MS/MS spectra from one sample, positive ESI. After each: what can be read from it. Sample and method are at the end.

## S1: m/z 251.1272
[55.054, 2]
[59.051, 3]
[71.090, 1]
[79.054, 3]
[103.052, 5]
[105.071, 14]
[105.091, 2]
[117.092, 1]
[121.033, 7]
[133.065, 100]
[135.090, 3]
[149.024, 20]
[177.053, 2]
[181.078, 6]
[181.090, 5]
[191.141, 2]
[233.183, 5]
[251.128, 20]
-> C14H19O4+; most likely C14H18O4 as [M+H]+. No structure assigned. Class: Benzene and substituted derivatives. Elutes at 1.0 min.
Annotated peaks: 251.128: C14H19O4+ precursor; 149.024: C8H5O3+; 133.065: C9H9O+; 105.071: C8H9+

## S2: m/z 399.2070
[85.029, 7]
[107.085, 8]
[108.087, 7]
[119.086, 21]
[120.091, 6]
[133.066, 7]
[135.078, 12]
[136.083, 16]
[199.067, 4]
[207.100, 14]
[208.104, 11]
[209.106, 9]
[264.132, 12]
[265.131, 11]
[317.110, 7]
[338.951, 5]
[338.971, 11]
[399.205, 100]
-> Low-mass fragments fit 119.086 C9H11+, 107.085 C8H11+, 85.029 C4H5O2+. No confident formula. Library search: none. Elutes at 1.2 min.

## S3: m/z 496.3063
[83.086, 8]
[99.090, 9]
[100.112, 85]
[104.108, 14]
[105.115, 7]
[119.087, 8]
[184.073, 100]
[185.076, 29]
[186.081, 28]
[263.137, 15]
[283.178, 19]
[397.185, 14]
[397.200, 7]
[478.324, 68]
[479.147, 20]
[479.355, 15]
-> Low-mass fragments fit 104.108 C5H14NO+, 100.112 C6H14N+, 83.086 C6H11+. No confident formula. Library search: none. Elutes at 1.2 min.

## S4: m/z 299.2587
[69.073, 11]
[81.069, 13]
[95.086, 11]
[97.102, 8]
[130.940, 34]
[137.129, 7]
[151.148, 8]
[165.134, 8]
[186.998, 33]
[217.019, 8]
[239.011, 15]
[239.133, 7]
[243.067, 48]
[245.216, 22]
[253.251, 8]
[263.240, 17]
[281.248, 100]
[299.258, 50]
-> Tentative composition C18H35O3+. A better scan would help confirm this. Elutes at 1.0 min.

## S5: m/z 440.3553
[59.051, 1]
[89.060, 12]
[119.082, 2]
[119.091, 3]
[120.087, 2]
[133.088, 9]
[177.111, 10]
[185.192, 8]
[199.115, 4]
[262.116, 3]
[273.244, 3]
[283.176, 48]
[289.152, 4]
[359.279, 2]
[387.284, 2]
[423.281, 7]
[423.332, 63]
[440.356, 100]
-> Tentatively CCCCCCCCCCOCCOCCOCCOCCOCCOCCO or a related isomer (C22H46O7, [M+NH4]+). Class: Organooxygen compounds. Elutes at 1.2 min.
Chance of each structure for C22H46O7 [M+NH4]+: CCCCCCCCCCOCCOCCOCCOCCOCCOCCO, p=0.52; CCCCCC(CCC)COCCOCCOCCOCCOCCOCCO, p=0.04; CCCCCCCC(C)COCCOCCOCCOCCOCCOCCO, p=0.04; CC(C)CCCCCCCOCCOCCOCCOCCOCCOCCO, p=0.03; something else, p=0.37
Annotated peaks: 440.356: C22H50NO7+ precursor; 423.332: C22H47O7+ (NH3 lost); 283.176: C12H27O7+; 177.111: C8H17O4+; 89.060: C4H9O2+

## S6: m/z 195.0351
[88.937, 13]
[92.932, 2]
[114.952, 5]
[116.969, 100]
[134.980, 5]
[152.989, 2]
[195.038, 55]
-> Reads as inorganic or metal-containing ion. Elutes at 1.4 min.

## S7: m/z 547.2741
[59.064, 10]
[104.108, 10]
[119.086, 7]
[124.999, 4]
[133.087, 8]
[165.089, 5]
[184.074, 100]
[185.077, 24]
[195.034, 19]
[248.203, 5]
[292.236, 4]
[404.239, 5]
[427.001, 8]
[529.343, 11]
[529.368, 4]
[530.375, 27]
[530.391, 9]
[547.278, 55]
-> Low-mass fragments fit 119.086 C9H11+, 104.108 C5H14NO+. No confident formula. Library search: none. Elutes at 1.5 min.

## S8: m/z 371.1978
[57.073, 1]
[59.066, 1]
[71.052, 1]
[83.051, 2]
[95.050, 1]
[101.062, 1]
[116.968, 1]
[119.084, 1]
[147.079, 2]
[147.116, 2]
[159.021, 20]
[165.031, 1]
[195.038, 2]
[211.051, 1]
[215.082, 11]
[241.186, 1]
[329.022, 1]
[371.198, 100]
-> Reads as metal adduct ion. Elutes at 1.3 min.

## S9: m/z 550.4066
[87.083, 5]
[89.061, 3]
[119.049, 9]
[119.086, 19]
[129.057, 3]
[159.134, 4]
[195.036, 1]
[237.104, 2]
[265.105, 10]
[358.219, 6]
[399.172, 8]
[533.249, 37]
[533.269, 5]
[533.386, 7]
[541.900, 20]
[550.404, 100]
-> Precursor loses NH3 to 533.386. Low-mass fragments fit 119.086 C9H11+, 89.061 C4H9O2+. No confident formula. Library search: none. Elutes at 1.2 min.

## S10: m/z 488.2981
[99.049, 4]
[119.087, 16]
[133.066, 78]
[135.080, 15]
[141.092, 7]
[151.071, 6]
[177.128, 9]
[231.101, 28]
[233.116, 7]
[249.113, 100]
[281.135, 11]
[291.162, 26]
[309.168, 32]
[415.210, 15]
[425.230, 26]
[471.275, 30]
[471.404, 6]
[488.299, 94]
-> Tentative composition C28H42NO6+. Elutes at 1.3 min.
Annotated peaks: 488.299: C28H42NO6+ precursor; 471.275: C28H39O6+ (NH3 lost); 425.230: C26H33O5+ (C2H9NO lost); 415.210: C24H31O6+ (C4H11N lost); 309.168: C17H25O5+; 249.113: C14H17O4+; 233.116: C14H17O3+; 231.101: C14H15O3+; 177.128: C12H17O+; 141.092: C8H13O2+; 135.080: C9H11O+; 133.066: C9H9O+; 119.087: C9H11+

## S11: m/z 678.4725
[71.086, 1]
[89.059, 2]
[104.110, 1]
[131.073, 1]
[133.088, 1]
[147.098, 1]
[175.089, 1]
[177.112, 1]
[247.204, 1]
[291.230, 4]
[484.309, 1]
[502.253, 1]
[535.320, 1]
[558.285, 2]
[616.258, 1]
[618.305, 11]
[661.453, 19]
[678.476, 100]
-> Tentatively CCCCCCCCCc1ccc(OCCOCCOCCOCCOCCOCCOCCOCCOCCOCCO)cc1 or a related isomer (C35H64O11, [M+NH4]+). Elutes at 1.4 min.
Chance of each structure for C35H64O11 [M+NH4]+: CCCCCCCCCc1ccc(OCCOCCOCCOCCOCCOCCOCCOCCOCCOCCO)cc1, p=0.39; CCCCCCC(C)(C)c1ccc(OCCOCCOCCOCCOCCOCCOCCOCCOCCOCCO)cc1, p=0.07; CC(C)CCCCCCc1ccc(OCCOCCOCCOCCOCCOCCOCCOCCOCCOCCO)cc1, p=0.06; CC(C)C(C)CC(C)(C)c1ccc(OCCOCCOCCOCCOCCOCCOCCOCCOCCOCCO)cc1, p=0.05; CCC(C)CCC(CC)c1ccc(OCCOCCOCCOCCOCCOCCOCCOCCOCCOCCO)cc1, p=0.05; something else, p=0.38
Annotated peaks: 678.476: C35H68NO11+ precursor; 661.453: C35H65O11+ (NH3 lost); 484.309: C22H46NO10+; 291.230: C19H31O2+; 89.059: C4H9O2+

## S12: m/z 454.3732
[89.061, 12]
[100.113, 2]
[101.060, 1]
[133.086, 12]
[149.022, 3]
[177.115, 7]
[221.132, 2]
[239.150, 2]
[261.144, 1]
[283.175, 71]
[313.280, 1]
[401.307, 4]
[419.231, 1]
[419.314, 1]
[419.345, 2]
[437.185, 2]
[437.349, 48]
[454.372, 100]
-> Tentatively CCCCCCCCCCCOCCOCCOCCOCCOCCOCCO or a related isomer (C23H48O7, [M+NH4]+). Class: Organooxygen compounds. Elutes at 1.5 min.
Chance of each structure for C23H48O7 [M+NH4]+: CCCCCCCCCCCOCCOCCOCCOCCOCCOCCO, p=0.39; CCCCCCCCCC(C)OCCOCCOCCOCCOCCOCCO (in silico), p=0.03; something else, p=0.58
Annotated peaks: 454.372: C23H52NO7+ precursor; 437.349: C23H49O7+ (NH3 lost); 283.175: C12H27O7+; 177.115: C11H15NO+•; 133.086: C6H13O3+; 89.061: C4H9O2+

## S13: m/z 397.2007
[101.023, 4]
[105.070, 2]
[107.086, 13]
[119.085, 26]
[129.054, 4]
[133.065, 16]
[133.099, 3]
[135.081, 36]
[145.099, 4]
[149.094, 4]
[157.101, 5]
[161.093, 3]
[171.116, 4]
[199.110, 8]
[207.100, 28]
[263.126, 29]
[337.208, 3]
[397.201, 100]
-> Tentative composition C24H29O5+. Elutes at 1.1 min.
Chance of each structure for C24H30O6 [M+H-H2O]+: Dimethyldibenzylidene sorbitol, Cc1ccc(C2OC3COC(c4ccc(C)c(C)c4)OC3C(C(O)CO)O2)cc1C, p=0.10; Cc1cc(C)cc(C2OC3COC(c4cc(C)cc(C)c4)OC3C(C(O)CO)O2)c1, p=0.03; something else, p=0.87
Annotated peaks: 397.201: C24H29O5+ precursor; 263.126: C15H19O4+; 207.100: C12H15O3+; 171.116: C13H15+; 157.101: C12H13+; 135.081: C9H11O+; 133.065: C9H9O+; 129.054: C6H9O3+; 119.085: C9H11+; 107.086: C8H11+; 105.070: C8H9+; 101.023: C4H5O3+

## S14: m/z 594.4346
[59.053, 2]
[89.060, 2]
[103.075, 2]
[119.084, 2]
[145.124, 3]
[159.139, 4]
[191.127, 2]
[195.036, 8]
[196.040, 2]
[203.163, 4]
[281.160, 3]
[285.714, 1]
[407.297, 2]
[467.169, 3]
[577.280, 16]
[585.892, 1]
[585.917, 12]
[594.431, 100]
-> Low-mass fragments fit 159.139 C9H19O2+, 145.124 C8H17O2+, 89.060 C4H9O2+. No confident formula. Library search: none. Elutes at 1.0 min.

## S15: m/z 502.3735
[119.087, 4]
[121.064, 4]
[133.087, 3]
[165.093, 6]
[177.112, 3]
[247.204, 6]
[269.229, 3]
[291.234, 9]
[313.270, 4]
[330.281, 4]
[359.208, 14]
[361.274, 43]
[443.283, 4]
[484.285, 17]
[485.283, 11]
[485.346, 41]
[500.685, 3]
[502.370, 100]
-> Low-mass fragments fit 133.087 C6H13O3+, 119.087 C9H11+. No confident formula. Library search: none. Elutes at 1.5 min.

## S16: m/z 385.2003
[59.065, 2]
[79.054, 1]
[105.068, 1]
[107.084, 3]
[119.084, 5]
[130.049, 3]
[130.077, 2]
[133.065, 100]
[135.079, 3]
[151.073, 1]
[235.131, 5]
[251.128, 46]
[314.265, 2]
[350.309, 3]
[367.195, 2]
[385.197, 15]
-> C23H29O5+; most likely C23H28O5 as [M+H]+. No structure assigned. Elutes at 1.0 min.
Annotated peaks: 385.197: C23H29O5+ precursor; 251.128: C14H19O4+; 133.065: C9H9O+

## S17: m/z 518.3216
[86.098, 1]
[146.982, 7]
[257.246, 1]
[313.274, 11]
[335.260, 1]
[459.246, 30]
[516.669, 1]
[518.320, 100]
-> Tentatively the lipid LPC 16:0 (C24H50NO7P, [M+Na]+). Elutes at 1.5 min.
Annotated peaks: 518.320: C24H50NNaO7P+ precursor; 459.246: C21H41NaO7P+ (C3H9N lost); 313.274: C19H37O3+; 146.982: C2H5NaO4P+

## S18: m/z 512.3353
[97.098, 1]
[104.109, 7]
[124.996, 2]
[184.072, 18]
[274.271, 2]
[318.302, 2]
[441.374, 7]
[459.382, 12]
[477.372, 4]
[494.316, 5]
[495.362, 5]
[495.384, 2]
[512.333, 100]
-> Tentative composition C24H51NO8P+. A better scan would help confirm this. Elutes at 1.2 min.

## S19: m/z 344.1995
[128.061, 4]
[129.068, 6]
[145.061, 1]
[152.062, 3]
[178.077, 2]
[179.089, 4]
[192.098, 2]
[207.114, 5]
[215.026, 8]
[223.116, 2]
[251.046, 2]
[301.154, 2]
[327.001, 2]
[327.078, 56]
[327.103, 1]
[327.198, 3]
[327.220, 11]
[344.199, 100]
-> Tentative composition C24H26NO+. A better scan would help confirm this. Elutes at 1.1 min.

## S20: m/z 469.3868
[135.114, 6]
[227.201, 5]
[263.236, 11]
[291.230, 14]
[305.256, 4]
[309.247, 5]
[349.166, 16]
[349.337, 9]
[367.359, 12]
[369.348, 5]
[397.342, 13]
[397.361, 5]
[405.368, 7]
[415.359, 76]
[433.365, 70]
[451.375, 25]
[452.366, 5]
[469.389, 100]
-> Precursor loses 3 H2O to 415.359. Candidate ion formulas, none certain: C28H53O5+ (46% of fragment height). The first would be C28H52O5 as [M+H]+. If C28H53O5+: peaks explained: 451.375 C28H51O4+, 433.365 C28H49O3+, 415.359 C28H47O2+, 367.359 C24H47O2+, 263.236 C18H31O+, 227.201 C14H27O2+. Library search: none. Elutes at 1.5 min.

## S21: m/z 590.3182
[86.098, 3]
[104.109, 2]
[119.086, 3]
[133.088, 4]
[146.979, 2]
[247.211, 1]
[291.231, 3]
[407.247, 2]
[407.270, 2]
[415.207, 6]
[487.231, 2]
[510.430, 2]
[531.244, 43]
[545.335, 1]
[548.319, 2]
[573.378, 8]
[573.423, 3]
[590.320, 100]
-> Tentative composition C30H50NNaO7P+. A better scan would help confirm this. Elutes at 1.3 min.

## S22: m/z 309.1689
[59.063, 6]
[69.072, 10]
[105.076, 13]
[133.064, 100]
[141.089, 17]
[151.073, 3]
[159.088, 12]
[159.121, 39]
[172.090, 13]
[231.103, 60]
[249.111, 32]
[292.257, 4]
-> C17H25O5+; most likely C17H24O5 as [M+H]+. No structure assigned. A better scan would help confirm this. Elutes at 1.3 min.
Annotated peaks: 249.111: C14H17O4+ (C3H8O lost); 231.103: C14H15O3+ (C3H10O2 lost); 133.064: C9H9O+

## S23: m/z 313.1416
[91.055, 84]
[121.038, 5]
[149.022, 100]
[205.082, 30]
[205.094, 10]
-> Ion formula C19H21O4+; adduct and structure open. A better scan would help confirm this. Elutes at 1.2 min.

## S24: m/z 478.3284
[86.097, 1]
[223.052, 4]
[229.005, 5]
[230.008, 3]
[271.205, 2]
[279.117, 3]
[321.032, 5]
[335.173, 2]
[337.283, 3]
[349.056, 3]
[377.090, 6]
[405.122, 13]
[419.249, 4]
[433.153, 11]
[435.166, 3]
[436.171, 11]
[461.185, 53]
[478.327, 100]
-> Tentative composition C24H49NO6P+. This ion alone may not settle the call. Elutes at 1.8 min.

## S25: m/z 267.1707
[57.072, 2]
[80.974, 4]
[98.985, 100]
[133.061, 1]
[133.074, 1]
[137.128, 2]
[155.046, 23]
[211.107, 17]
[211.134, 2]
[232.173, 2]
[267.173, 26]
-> Likely Tributyl phosphate, CCCCOP(=O)(OCCCC)OCCCC (C12H27O4P, [M+H]+). Class: Organic phosphoric acids and derivatives. A better scan would help confirm this. Elutes at 1.2 min.
Chance of each structure for C12H27O4P [M+H]+: Tributyl phosphate, CCCCOP(=O)(OCCCC)OCCCC, p=0.79; Triisobutyl phosphate, CC(C)COP(=O)(OCC(C)C)OCC(C)C, p=0.08; something else, p=0.13
Annotated peaks: 267.173: C12H28O4P+ precursor; 98.985: H4O4P+

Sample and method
Organism: Homo sapiens
Clinical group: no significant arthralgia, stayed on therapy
Material: serum
Method: positive mode
Treatment: before aromatase inhibitor therapy
Time: baseline
Title: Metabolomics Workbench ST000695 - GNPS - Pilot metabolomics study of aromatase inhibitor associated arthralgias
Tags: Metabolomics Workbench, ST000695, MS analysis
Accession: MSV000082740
